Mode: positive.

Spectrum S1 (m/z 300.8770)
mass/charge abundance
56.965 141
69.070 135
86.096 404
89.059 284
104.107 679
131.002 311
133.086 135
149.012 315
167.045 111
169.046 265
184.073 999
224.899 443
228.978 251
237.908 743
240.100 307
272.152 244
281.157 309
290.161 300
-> Unassigned. RT = 461 s

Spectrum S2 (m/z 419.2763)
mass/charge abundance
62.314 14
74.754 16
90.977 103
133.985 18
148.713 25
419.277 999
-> The ion is C23H40NaO5+. This ion alone may not settle the call. RT = 494 s

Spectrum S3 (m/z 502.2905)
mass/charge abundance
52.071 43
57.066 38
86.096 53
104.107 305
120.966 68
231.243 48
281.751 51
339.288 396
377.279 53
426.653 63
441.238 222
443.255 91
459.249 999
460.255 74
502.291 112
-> Probably LPE 18:1, C23H46NO7P, as [M+Na]+. Confidence 0.84. RT = 455 s.
Peak assignments: 502.291 = precursor | 459.249 = C21H41NaO7P+ (C2H5N lost) | 443.255 = C23H40O6P+ (H6NNaO lost) | 441.238 = C21H39NaO6P+ (C2H7NO lost) | 104.107 = C5H14NO+ | 86.096 = C5H12N+

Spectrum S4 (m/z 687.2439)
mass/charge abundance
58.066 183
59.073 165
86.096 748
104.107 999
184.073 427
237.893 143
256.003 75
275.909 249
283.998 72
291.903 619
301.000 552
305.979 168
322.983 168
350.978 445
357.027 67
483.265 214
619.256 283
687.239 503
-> Unassigned. RT = 435 s

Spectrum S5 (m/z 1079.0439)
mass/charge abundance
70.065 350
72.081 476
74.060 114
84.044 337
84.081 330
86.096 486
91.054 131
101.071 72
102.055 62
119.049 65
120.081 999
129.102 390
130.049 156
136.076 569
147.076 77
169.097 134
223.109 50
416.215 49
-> Unassigned. RT = 382 s

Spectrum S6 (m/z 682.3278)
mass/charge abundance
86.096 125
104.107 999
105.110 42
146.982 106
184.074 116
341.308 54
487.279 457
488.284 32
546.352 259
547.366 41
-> No annotation. RT = 483 s

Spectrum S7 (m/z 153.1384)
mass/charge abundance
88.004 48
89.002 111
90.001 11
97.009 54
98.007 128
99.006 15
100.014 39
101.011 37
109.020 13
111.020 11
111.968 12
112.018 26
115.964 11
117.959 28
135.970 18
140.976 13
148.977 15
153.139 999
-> Tentative composition C9H17N2+. This ion alone may not settle the call. RT = 397 s

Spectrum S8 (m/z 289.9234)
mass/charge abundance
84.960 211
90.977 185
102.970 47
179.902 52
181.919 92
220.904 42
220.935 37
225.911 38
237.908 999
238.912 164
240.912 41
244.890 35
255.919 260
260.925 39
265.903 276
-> Likely inorganic or metal-containing ion. Confidence 0.65. RT = 398 s

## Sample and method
Sample origin: Homo sapiens
Mass spectrometer: Q Exactive
Sample: method: Luna 1.6 um C18 PS; dose: dilution factor 5; material: serum (NIST SRM 1950); extract: 80% ethanol
Study: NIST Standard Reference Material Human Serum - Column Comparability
